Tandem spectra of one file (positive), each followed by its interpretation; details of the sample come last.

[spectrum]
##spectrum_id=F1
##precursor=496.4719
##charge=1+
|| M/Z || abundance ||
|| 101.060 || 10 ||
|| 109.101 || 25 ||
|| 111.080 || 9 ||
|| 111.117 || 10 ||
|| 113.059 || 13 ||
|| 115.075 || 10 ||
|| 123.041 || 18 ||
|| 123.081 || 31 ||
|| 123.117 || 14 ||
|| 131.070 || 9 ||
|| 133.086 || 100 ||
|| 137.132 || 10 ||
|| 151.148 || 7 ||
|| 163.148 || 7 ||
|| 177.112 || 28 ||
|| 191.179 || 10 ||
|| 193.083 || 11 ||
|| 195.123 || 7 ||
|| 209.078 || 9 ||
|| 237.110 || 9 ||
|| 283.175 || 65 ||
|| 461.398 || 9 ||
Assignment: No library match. No formula scored well. By mass alone: 163.148 C12H19+, 151.148 C11H19+, 137.132 C10H17+, 123.117 C9H15+, 115.075 C6H11O2+, 113.059 C6H9O2+, 111.117 C8H15+, 111.080 C7H11O+, 109.101 C8H13+, 101.060 C5H9O2+. Elutes at 8.6 min.

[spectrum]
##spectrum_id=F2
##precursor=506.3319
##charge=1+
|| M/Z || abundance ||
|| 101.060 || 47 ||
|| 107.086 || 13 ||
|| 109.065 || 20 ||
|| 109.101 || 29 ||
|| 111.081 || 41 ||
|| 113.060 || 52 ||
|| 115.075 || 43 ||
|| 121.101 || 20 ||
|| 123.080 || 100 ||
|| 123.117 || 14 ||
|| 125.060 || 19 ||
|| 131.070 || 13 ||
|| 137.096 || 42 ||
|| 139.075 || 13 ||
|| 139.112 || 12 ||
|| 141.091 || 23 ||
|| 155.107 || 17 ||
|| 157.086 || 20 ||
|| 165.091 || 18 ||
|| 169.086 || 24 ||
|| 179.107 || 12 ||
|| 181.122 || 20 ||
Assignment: Best ion formula, uncertain: C25H48NO9+. Elutes at 8.8 min.
Assigned peaks: 101.060 C5H9O2+ | 107.086 C8H11+ | 109.065 C7H9O+ | 109.101 C8H13+ | 111.081 C7H11O+ | 113.060 C6H9O2+ | 115.075 C6H11O2+ | 123.117 C9H15+ | 125.060 C7H9O2+ | 137.096 C9H13O+ | 139.075 C8H11O2+ | 139.112 C9H15O+ | 141.091 C8H13O2+ | 155.107 C9H15O2+ | 157.086 C8H13O3+ | 165.091 C10H13O2+ | 179.107 C11H15O2+ | 181.122 C11H17O2+

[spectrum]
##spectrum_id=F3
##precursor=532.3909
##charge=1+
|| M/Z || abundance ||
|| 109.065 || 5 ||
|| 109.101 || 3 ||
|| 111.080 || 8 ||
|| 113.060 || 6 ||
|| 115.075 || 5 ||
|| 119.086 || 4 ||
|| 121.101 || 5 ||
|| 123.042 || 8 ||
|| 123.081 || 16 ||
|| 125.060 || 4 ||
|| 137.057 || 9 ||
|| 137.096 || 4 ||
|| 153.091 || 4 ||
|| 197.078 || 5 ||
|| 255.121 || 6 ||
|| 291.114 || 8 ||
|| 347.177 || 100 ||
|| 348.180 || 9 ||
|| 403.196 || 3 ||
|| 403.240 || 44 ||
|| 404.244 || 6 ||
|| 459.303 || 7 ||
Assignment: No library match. No formula scored well. By mass alone: 113.060 C6H9O2+, 111.080 C7H11O+. Elutes at 8.8 min.

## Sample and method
Mass spectrometer: Q Exactive
Method: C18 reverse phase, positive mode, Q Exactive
Run type: blank
Title: Populus trees 153 microbial isolates
Tags: Populus tree, Plant-microbiome
Repository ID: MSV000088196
